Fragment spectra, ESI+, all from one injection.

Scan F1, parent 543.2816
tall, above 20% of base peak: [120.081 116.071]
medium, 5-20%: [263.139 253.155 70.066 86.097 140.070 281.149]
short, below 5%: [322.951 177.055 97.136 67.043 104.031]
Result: Fragments with one fitting formula: 140.070 C7H10NO2+, 120.081 C8H10N+, 116.071 C5H10NO2+, 86.097 C5H12N+, 70.066 C4H8N+. Observed at 267 s.

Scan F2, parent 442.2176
tall, above 20% of base peak: [325.176 [C16H25N2O5+] 84.081 [C5H10N+] 86.097 [C5H12N+] 70.066 [C4H8N+] 72.082 [C4H10N+]]
medium, 5-20%: [116.071 [C5H10NO2+] 130.086 [C6H12NO2+] 177.054 [C8H7N3O2+•] 164.107 [C10H14NO+] 136.076 [C8H10NO+] 84.045 [C4H6NO+] 283.129 [C13H19N2O5+] 225.124 [C11H17N2O3+] 129.102 [C6H13N2O+] 102.055 [C4H8NO2+] 120.081 [C8H10N+] 110.072 [C5H8N3+] 81.090]
Result: Ion formula probably C20H32N3O8+. Another ion of the same compound would help confirm this. Confidence 0.51. Observed at 143 s.

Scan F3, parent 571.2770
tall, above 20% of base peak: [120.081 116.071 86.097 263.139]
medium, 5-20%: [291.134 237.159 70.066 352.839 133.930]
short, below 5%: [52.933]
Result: Fragments with one fitting formula: 120.081 C8H10N+, 116.071 C5H10NO2+, 86.097 C5H12N+. Observed at 256 s.

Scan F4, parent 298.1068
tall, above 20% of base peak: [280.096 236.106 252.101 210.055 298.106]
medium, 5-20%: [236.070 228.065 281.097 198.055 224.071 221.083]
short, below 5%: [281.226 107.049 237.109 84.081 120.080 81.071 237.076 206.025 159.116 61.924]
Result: Likely formula C17H15NO4 ([M+H]+, ion C17H16NO4+). Observed at 248 s.

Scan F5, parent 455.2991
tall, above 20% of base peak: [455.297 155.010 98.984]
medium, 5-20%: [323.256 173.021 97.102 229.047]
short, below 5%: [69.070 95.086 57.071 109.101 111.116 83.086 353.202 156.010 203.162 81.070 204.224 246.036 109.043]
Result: Fragments with one fitting formula: 109.101 C8H13+, 97.102 C7H13+, 95.086 C7H11+, 83.086 C6H11+, 69.070 C5H9+, 57.071 C4H9+. Observed at 377 s.

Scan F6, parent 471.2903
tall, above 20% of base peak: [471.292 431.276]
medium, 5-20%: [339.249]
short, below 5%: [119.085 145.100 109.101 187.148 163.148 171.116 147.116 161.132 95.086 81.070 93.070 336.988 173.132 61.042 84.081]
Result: Precursor loses C5H8O4 to 339.249. Fragments with one fitting formula: 163.148 C12H19+, 119.085 C9H11+, 109.101 C8H13+, 95.086 C7H11+, 93.070 C7H9+, 84.081 C5H10N+, 81.070 C6H9+. Observed at 283 s.

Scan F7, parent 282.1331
tall, above 20% of base peak: [236.128 84.081 [C5H10N+] 70.066 [C4H8N+] 220.133 [C13H18NO2+ loss of CH2O3] 218.118 [C13H16NO2+ loss of CH2O2 + H2O] 254.139 [C13H20NO4+ loss of CO]]
medium, 5-20%: [120.081 [C8H10N+] 86.097 [C5H12N+] 246.113 [C14H16NO3+ loss of 2 H2O] 190.123 [C12H16NO+ loss of C2H4O4] 207.045 206.039 164.070 [C9H10NO2+] 72.081 [C4H10N+] 82.066 [C5H8N+] 133.032 101.060 [C5H9O2+] 193.035 53.014 50.039]
Result: Likely formula C14H19NO5 ([M+H]+, ion C14H20NO5+). Confidence 0.96. Observed at 145 s.

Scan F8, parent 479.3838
tall, above 20% of base peak: [479.383 [C28H51N2O4+ (precursor)] 72.081 [C4H10N+] 425.352]
medium, 5-20%: [443.361 408.325 [C25H44O4+•] 461.372 337.254 70.066 [C4H8N+] 209.133 [C16H17+]]
short, below 5%: [321.182 280.091 85.091 268.191 [C15H26NO3+] 92.930 75.906 213.164 [C16H21+] 126.091 [C7H12NO+] 103.084]
Result: [M+H]+ of C28H50N2O4; probably Putrescine-CA, CC(CCC(=O)NCCCCN)C1CCC2C3C(O)CC4CC(O)CCC4(C)C3CC(O)C12C or a near isomer. Class: Steroids and steroid derivatives. Confidence 0.89. Observed at 245 s.
Ranked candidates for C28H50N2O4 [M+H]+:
- Putrescine-CA, CC(CCC(=O)NCCCCN)C1CCC2C3C(O)CC4CC(O)CCC4(C)C3CC(O)C12C: 0.23
- CC(CCC(=O)NCCCCN)C1C(O)CC2C3C(O)CC4CC(O)CCC4(C)C3CCC21C (in silico): 0.06
- other: 0.71

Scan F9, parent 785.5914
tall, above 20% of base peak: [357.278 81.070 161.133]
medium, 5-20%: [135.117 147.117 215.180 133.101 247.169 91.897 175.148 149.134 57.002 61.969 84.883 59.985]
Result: Ion formula C48H81O8+; adduct and structure open. Observed at 309 s.

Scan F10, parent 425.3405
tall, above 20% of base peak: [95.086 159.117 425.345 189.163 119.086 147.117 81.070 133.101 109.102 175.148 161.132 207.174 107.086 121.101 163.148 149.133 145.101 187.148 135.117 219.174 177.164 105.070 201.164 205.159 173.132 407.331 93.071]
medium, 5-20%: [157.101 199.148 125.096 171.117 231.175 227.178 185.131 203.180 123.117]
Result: Precursor loses H2O to 407.331. Fragments with one fitting formula: 173.132 C13H17+, 171.117 C13H15+, 163.148 C12H19+, 161.132 C12H17+, 159.117 C12H15+, 157.101 C12H13+, 149.133 C11H17+, 147.117 C11H15+, 145.101 C11H13+, 135.117 C10H15+, 133.101 C10H13+, 125.096 C8H13O+, 123.117 C9H15+, 121.101 C9H13+, 119.086 C9H11+, 109.102 C8H13+, 107.086 C8H11+, 105.070 C8H9+, 95.086 C7H11+, 93.071 C7H9+, 81.070 C6H9+. Observed at 299 s.

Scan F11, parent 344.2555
tall, above 20% of base peak: [344.258 [C20H35NNaO2+ (precursor)]]
medium, 5-20%: [279.231 [C16H32NaO2+ loss of C4H3N] 81.071 [C6H9+] 95.086 [C7H11+] 109.102 [C8H13+]]
short, below 5%: [61.935 121.102 [C9H13+] 261.221 123.116 [C9H15+] 94.074]
Result: Ion formula probably C20H35NNaO2+. Confidence 0.50. Observed at 394 s.

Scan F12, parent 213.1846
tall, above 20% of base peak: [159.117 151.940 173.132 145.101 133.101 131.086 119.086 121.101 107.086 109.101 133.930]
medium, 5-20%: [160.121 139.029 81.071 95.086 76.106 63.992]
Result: Ion formula C13H25O2+; adduct and structure open. This scan alone may not settle the call. Some main peaks are unassigned, so the spectrum may be mixed. Observed at 477 s.

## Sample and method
Species: Rattus norvegicus
Acquired on: Q Exactive
Method: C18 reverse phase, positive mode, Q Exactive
Extract: methanol-water methanol-water (1:1)
Material: feces
Treatment: prebiotic diet (GOS and polydextrose)
Strain: Sprague Dawley
Latitude and longitude as deposited: 42.06 N, 87.67 W
Time: time point 1
Project: ONR Primary - Stool and Plasma
Repository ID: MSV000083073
